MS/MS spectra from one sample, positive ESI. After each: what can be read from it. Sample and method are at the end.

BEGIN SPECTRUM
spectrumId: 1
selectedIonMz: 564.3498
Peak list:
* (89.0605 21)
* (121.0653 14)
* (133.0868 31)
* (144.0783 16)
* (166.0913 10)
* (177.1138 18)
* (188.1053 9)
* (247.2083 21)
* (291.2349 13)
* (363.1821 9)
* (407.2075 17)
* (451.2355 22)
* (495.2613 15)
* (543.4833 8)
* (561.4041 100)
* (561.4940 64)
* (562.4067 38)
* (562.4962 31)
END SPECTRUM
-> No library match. Formula: undetermined. By mass alone: 121.0653 C8H9O+, 89.0605 C4H9O2+. Often a marker: 89.0605 (polyethylene glycol unit); isomers are possible. Retention time: 6.8 min.

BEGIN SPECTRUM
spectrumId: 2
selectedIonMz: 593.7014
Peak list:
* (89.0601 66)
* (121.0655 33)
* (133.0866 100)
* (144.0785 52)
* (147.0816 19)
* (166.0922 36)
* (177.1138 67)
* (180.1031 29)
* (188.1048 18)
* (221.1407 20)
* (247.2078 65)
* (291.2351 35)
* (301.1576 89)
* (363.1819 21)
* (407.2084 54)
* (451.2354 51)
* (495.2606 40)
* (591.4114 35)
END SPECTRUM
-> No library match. Formula: undetermined. By mass alone: 121.0655 C8H9O+, 89.0601 C4H9O2+. Often a marker: 89.0601 (polyethylene glycol unit); isomers are possible. Retention time: 6.8 min.

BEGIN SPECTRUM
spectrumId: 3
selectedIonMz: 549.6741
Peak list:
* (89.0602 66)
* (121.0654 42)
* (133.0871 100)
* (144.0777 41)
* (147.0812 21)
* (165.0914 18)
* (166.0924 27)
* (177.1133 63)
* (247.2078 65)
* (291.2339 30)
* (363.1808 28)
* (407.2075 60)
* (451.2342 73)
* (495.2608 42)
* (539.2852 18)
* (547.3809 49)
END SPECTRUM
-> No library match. Formula: undetermined. By mass alone: 121.0654 C8H9O+, 89.0602 C4H9O2+. Often a marker: 89.0602 (polyethylene glycol unit); isomers are possible. Retention time: 6.9 min.

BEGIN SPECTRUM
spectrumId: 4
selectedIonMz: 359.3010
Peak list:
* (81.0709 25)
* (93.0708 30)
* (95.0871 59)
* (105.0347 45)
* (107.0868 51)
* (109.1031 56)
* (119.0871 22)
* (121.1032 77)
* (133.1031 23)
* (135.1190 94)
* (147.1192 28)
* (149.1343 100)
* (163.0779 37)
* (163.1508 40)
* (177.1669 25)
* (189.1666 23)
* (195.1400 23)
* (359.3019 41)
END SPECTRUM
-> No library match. Formula: undetermined. By mass alone: 93.0708 C7H9+, 81.0709 C6H9+. Retention time: 6.9 min.

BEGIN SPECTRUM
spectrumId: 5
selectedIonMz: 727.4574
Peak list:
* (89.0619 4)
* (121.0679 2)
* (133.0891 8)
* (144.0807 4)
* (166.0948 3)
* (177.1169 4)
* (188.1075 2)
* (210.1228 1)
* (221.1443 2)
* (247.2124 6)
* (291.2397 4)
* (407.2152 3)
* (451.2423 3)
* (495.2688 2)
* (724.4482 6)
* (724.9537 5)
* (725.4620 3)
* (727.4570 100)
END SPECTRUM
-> Ion formula probably C37H68NaO12+. Another ion of the same compound would help confirm this. Retention time: 6.9 min.

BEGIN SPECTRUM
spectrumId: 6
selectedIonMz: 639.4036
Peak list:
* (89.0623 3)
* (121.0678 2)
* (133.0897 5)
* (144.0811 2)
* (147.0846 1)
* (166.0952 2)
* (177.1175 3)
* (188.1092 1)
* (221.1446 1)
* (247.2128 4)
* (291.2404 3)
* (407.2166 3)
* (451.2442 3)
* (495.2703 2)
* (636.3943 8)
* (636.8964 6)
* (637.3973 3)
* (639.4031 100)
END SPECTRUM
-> Ion formula probably C33H60NaO10+. Another ion of the same compound would help confirm this. Retention time: 6.9 min.

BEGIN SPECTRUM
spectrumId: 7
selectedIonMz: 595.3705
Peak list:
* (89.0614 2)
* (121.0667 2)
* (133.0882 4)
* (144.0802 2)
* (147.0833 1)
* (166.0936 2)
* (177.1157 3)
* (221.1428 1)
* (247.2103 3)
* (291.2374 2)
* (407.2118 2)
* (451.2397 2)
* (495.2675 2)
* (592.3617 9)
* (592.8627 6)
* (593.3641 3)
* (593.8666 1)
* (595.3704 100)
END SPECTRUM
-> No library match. Formula: undetermined. By mass alone: 144.0802 C10H10N+. Retention time: 7.0 min.

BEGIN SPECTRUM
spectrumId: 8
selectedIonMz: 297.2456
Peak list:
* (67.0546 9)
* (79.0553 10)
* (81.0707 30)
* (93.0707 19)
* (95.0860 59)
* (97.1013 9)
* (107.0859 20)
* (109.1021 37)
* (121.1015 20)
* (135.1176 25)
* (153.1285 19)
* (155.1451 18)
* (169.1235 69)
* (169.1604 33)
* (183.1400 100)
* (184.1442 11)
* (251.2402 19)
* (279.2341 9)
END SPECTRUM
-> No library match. Formula: undetermined. Losses from the precursor: CH2O2 to 251.2402. By mass alone: 135.1176 C10H15+, 109.1021 C8H13+, 97.1013 C7H13+, 95.0860 C7H11+, 93.0707 C7H9+, 81.0707 C6H9+, 79.0553 C6H7+, 67.0546 C5H7+. Retention time: 7.0 min.

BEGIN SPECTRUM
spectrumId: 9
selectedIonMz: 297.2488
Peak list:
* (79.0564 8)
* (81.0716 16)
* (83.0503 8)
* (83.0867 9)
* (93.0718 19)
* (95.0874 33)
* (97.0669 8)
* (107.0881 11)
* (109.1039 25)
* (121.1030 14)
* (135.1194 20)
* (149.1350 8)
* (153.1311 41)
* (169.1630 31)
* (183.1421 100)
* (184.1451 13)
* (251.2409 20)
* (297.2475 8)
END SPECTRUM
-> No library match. Formula: undetermined. By mass alone: 83.0867 C6H11+. Retention time: 7.1 min.

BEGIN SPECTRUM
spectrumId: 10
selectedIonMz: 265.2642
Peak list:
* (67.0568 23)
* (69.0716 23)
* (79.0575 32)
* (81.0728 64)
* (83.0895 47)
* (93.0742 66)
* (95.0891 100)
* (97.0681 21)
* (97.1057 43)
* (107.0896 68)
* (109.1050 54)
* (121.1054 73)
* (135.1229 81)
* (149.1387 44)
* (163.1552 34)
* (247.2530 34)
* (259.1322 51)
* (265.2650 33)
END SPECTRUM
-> Ion formula probably C17H33N2+. Much of the strong signal is not assigned to this ion. Retention time: 7.1 min.

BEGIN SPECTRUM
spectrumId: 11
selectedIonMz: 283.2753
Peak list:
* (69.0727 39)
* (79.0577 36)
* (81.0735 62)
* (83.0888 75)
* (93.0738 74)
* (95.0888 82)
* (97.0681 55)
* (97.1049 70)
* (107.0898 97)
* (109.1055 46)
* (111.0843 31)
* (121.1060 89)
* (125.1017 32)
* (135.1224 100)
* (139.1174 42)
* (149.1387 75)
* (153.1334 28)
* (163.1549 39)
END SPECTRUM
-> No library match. Formula: undetermined. Retention time: 7.1 min.

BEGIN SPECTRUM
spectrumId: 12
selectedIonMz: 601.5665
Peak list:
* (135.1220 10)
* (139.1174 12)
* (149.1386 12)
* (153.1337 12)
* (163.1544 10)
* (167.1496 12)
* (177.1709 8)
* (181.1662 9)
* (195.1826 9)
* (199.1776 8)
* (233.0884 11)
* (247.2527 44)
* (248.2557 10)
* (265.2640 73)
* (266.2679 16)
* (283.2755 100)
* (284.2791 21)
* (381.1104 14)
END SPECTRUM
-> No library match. Formula: undetermined. By mass alone: 163.1544 C6H19N4O+, 149.1386 C5H17N4O+. Retention time: 7.1 min.

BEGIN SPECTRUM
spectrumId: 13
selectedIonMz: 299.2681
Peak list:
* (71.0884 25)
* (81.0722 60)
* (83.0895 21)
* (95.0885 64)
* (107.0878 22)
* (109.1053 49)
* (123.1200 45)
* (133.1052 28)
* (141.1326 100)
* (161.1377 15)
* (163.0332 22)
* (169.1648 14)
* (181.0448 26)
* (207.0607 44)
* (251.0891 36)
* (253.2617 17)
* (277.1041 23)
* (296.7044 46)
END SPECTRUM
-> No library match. Formula: undetermined. Losses from the precursor: CH2O2 to 253.2617. Retention time: 7.3 min.

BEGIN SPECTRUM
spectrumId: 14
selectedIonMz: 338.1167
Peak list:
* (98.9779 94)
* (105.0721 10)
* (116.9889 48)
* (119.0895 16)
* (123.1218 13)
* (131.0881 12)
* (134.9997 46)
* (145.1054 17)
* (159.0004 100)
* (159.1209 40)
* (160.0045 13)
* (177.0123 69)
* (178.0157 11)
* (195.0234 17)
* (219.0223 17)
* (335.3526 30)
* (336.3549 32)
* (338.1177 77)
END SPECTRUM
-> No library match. Formula candidates: C15H20N3O4S+ (79% of fragment height). Retention time: 7.7 min.

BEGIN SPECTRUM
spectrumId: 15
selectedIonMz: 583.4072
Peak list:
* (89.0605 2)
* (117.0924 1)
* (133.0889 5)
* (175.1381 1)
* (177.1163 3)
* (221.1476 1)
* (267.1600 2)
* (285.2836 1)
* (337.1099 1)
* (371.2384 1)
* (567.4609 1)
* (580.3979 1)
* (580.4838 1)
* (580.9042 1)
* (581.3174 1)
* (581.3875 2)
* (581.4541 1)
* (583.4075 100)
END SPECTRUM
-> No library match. Formula: undetermined. By mass alone: 89.0605 C4H9O2+. Often a marker: 89.0605 (polyethylene glycol unit); isomers are possible. Retention time: 8.1 min.

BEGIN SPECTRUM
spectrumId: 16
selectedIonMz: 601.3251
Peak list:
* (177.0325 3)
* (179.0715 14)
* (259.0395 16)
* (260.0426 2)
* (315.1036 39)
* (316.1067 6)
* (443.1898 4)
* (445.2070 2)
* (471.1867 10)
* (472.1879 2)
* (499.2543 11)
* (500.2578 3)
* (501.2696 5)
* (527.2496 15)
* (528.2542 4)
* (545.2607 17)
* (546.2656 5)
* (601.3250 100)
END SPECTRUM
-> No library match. Formula candidates: C29H50N2O9P+ (98% of fragment height). Losses from the precursor: C4H8 to 545.2607. Retention time: 8.2 min.

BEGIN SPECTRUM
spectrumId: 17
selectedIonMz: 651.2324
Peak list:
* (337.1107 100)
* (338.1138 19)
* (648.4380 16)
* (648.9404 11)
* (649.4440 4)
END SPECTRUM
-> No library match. Formula candidates: C31H39O15+ (56% of fragment height). Retention time: 8.9 min.

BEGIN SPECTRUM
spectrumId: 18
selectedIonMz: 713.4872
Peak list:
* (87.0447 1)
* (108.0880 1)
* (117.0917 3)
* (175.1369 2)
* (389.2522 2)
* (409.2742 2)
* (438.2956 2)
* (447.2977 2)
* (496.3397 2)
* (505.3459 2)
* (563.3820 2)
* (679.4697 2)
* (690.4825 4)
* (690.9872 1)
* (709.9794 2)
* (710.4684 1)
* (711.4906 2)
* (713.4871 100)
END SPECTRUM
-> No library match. Formula: undetermined. By mass alone: 117.0917 C6H13O2+, 87.0447 C4H7O2+. Retention time: 9.3 min.

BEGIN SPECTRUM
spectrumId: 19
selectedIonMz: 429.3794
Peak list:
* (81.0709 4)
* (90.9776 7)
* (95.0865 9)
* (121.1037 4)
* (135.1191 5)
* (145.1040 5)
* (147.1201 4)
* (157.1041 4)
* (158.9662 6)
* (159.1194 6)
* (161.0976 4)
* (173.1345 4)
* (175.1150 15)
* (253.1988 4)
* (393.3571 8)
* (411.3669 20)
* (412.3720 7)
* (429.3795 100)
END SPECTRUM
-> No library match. Formula: undetermined. Losses from the precursor: H2O to 411.3669, 2 H2O to 393.3571. By mass alone: 95.0865 C7H11+, 81.0709 C6H9+. Retention time: 9.4 min.

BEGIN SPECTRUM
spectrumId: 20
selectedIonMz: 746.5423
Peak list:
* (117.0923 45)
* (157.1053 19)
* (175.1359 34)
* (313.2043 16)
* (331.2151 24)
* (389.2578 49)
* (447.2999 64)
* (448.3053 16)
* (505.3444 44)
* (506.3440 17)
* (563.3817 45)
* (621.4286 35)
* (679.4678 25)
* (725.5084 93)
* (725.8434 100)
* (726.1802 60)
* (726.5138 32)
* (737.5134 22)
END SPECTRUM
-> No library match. Formula: undetermined. Retention time: 9.4 min.

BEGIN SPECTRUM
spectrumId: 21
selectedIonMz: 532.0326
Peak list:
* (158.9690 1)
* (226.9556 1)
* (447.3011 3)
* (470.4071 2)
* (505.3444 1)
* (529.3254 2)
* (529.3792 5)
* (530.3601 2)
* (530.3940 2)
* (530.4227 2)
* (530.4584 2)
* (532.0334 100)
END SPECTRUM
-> Reads as inorganic or metal-containing ion. A better scan would help confirm this. (p = 0.77). Retention time: 9.7 min.

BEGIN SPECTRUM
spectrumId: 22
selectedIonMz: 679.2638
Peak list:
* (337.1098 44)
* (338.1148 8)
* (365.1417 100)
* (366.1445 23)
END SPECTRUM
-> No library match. Formula candidates: C33H43O15+ (66% of fragment height). Retention time: 9.7 min.

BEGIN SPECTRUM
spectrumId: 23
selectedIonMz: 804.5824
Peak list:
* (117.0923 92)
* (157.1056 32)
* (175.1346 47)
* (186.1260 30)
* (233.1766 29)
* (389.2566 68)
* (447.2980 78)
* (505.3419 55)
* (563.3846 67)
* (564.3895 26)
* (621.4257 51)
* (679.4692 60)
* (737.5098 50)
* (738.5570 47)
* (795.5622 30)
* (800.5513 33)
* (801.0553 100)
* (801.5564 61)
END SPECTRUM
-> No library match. Formula: undetermined. Retention time: 9.8 min.

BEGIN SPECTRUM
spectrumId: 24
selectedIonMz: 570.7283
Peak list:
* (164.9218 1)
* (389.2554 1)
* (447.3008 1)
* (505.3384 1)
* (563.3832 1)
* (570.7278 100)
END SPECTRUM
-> Reads as inorganic or metal-containing ion. A better scan would help confirm this. (p = 0.77). Retention time: 10.0 min.

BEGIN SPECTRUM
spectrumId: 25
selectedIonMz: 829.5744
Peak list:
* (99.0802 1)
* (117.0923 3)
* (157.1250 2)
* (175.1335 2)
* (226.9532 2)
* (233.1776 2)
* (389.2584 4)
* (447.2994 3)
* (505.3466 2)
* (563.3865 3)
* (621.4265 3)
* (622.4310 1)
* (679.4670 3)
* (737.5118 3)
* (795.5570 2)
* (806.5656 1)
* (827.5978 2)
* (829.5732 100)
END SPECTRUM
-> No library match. Formula: undetermined. Retention time: 10.1 min.

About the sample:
Organism or sample type: Homo sapiens
MS platform: impact
Study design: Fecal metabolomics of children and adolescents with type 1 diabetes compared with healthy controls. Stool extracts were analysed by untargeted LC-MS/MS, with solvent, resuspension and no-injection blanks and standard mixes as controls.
Material: feces
Clinical group: healthy
Extract: methanol-water (1:1)
Method: C18 reverse phase, positive ESI, Bruker Maxis Impact
Study: SEED Grants - - Fecal
